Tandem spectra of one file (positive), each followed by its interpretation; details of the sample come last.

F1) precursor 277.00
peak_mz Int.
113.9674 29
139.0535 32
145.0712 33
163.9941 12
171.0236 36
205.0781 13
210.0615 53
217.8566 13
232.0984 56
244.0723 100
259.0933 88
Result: Likely inorganic or metal-containing ion. A better scan would help confirm this. Elutes at 349 s.

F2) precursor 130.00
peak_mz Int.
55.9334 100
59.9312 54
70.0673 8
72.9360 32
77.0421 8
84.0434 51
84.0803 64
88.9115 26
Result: Likely inorganic or metal-containing ion. Elutes at 349 s.

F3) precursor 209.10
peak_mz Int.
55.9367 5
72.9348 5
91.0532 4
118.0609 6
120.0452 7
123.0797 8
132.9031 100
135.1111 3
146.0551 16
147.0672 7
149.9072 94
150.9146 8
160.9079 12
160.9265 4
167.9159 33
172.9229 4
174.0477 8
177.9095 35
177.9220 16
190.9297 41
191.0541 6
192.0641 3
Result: Likely inorganic or metal-containing ion. Elutes at 349 s.

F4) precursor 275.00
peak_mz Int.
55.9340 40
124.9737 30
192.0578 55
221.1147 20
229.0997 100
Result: Likely inorganic or metal-containing ion. A better scan would help confirm this. Elutes at 350 s.

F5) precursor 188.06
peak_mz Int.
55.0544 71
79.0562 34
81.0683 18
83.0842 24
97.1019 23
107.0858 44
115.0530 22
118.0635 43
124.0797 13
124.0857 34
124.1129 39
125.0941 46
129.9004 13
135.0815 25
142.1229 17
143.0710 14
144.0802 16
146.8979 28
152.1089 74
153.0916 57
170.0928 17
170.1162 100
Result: Likely inorganic or metal-containing ion. A better scan would help confirm this. Elutes at 350 s.

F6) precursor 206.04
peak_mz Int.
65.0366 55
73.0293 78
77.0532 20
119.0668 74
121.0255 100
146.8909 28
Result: Likely siloxane background ion. A better scan would help confirm this. Elutes at 350 s.

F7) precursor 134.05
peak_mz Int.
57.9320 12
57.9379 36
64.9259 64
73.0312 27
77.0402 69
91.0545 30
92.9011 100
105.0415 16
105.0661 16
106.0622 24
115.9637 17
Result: Likely inorganic or metal-containing ion. A better scan would help confirm this. Elutes at 350 s.

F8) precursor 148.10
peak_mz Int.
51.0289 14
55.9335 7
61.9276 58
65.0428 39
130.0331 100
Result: Likely inorganic or metal-containing ion. A better scan would help confirm this. Elutes at 350 s.

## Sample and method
Organism or sample type: Mus musculus
Acquired on: ABI Sciex 5600 TripleTOF
Study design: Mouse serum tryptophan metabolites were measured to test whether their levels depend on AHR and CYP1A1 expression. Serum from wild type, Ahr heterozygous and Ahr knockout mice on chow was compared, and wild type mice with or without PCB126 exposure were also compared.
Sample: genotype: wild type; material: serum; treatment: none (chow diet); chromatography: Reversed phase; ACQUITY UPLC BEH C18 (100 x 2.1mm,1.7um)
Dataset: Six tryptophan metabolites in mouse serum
